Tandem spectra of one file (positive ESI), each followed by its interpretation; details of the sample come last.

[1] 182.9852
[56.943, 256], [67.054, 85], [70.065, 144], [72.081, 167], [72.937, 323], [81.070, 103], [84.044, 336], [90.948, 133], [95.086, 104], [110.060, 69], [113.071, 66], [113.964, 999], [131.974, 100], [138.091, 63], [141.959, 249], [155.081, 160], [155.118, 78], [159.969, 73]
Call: Reads as inorganic or metal-containing ion. A better scan would help confirm this. Confidence 0.78. Observed at 5 s.

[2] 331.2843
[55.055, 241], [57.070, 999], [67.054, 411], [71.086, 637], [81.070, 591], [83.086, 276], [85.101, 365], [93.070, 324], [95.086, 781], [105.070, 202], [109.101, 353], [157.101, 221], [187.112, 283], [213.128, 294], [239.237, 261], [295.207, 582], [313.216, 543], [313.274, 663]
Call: Probably MG 16:0, C19H38O4, as [M+H]+. Confidence 0.89. Observed at 6 s.
Peaks:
- 55.055 = C4H7+
- 57.070 = C4H9+
- 67.054 = C5H7+
- 71.086 = C5H11+
- 81.070 = C6H9+
- 83.086 = C6H11+
- 85.101 = C6H13+
- 93.070 = C7H9+
- 95.086 = C7H11+
- 105.070 = C8H9+
- 109.101 = C8H13+
- 239.237 = C16H31O+ (C3H8O3 lost)
- 313.274 = C19H37O3+ (H2O lost)

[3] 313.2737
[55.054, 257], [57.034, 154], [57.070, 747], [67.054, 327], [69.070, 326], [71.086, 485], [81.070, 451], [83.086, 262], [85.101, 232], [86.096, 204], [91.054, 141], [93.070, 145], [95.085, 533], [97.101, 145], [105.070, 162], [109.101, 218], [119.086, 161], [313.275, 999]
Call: Small ions: 109.101 C8H13+, 105.070 C8H9+, 97.101 C7H13+, 95.085 C7H11+, 93.070 C7H9+, 91.054 C7H7+, 86.096 C5H12N+, 85.101 C6H13+, 83.086 C6H11+, 81.070 C6H9+, 71.086 C5H11+, 69.070 C5H9+, 67.054 C5H7+, 57.070 C4H9+, 57.034 C3H5O+, 55.054 C4H7+. No confident formula. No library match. Observed at 6 s.

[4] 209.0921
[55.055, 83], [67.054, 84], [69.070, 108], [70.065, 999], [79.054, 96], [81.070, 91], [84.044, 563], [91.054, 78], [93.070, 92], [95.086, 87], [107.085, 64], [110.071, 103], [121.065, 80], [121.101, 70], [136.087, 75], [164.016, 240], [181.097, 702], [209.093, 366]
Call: Best ion formula, uncertain: C10H13N2O3+. Confidence 0.71. Observed at 7 s.
Peaks:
- 55.055 = C4H7+
- 67.054 = C5H7+
- 69.070 = C5H9+
- 70.065 = C4H8N+
- 79.054 = C6H7+
- 81.070 = C6H9+
- 84.044 = C4H6NO+
- 91.054 = C7H7+
- 93.070 = C7H9+
- 95.086 = C7H11+
- 107.085 = C8H11+
- 121.065 = C8H9O+ (C2H4N2O2 lost)
- 121.101 = C9H13+ (CN2O3 lost)
- 181.097 = C9H13N2O2+ (CO lost)
- 209.093 = C10H13N2O3+ (precursor)
Ranked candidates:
- Cyclo(Pro-Glu), O=C(O)CCC1NC(=O)C2CCCN2C1=O as [M+H-H2O]+: 0.39
- 1,7-diazatricyclo[7.3.0.03,7]dodecane-2,6,8-trione, O=C1C2CCC(=O)N2C(=O)C2CCCN12 as [M+H]+: 0.07
- PyroGlu-Pro, O=C1CCC(C(=O)N2CCCC2C(=O)O)N1 as [M+H-H2O]+: 0.04
- none of these: 0.50

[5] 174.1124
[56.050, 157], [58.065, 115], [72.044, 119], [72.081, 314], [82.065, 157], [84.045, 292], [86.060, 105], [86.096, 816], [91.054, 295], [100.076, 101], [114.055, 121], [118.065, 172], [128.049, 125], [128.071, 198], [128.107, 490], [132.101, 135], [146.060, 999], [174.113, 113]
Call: Likely formula C8H15NO3 ([M+H]+, ion C8H16NO3+). Class: Carboxylic acids and derivatives. Confidence 0.92. Observed at 7 s.
Peaks:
- 56.050 = C3H6N+
- 58.065 = C3H8N+
- 72.044 = C3H6NO+
- 72.081 = C4H10N+
- 82.065 = C5H8N+ (C3H8O3 lost)
- 84.045 = C4H6NO+ (C4H10O2 lost)
- 86.060 = C4H8NO+ (C4H8O2 lost)
- 86.096 = C5H12N+ (C3H4O3 lost)
- 91.054 = C7H7+ (CH9NO3 lost)
- 100.076 = C5H10NO+ (C3H6O2 lost)
- 114.055 = C5H8NO2+ (C3H8O lost)
- 128.071 = C6H10NO2+ (C2H6O lost)
- 128.107 = C7H14NO+ (CH2O2 lost)
- 132.101 = C6H14NO2+ (C2H2O lost)
- 174.113 = C8H16NO3+ (precursor)
Ranked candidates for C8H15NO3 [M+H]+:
- N-acetyl-l-leucine, CC(=O)NC(CC(C)C)C(=O)O: 0.37
- N-Acetyl-allo-isoleucine, CCC(C)C(NC(C)=O)C(=O)O: 0.07
- N-acetyl-d-norleucine, CCCCC(NC(C)=O)C(=O)O: 0.04
- none of these: 0.52

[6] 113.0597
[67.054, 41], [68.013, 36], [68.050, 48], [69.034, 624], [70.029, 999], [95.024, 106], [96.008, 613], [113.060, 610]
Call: Composition C6H9O2+; not identified further. Observed at 7 s.

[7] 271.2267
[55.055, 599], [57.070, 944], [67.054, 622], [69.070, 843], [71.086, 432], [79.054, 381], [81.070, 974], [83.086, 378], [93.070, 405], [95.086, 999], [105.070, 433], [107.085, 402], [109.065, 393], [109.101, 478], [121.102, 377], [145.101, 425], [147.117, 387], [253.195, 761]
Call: Small ions: 109.101 C8H13+, 95.086 C7H11+, 83.086 C6H11+, 81.070 C6H9+, 71.086 C5H11+, 69.070 C5H9+, 67.054 C5H7+, 57.070 C4H9+, 55.055 C4H7+. No confident formula. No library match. Observed at 8 s.

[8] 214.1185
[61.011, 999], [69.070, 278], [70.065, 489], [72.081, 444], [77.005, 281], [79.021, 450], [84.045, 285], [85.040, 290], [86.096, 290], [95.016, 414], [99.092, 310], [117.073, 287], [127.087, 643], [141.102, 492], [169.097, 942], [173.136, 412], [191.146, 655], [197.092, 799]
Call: Composition C9H16N3O3+; not identified further. A better scan would help confirm this. Confidence 0.94. Observed at 8 s.
Peaks:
- 69.070 = C5H9+
- 70.065 = C4H8N+
- 72.081 = C4H10N+
- 84.045 = C4H6NO+
- 85.040 = C3H5N2O+
- 86.096 = C5H12N+
- 99.092 = C5H11N2+
- 127.087 = C6H11N2O+ (C3H5NO2 lost)
- 141.102 = C7H13N2O+ (C2H3NO2 lost)
- 169.097 = C8H13N2O2+ (CH3NO lost)
- 197.092 = C9H13N2O3+ (NH3 lost)

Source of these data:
Sample origin: Mus musculus
Instrument: Q Exactive
Material: small intestine contents
Time: 12 days post infection
Method: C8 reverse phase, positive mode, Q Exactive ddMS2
Treatment: uninfected control
Title: Mice GIMap Small-Intestine Positive
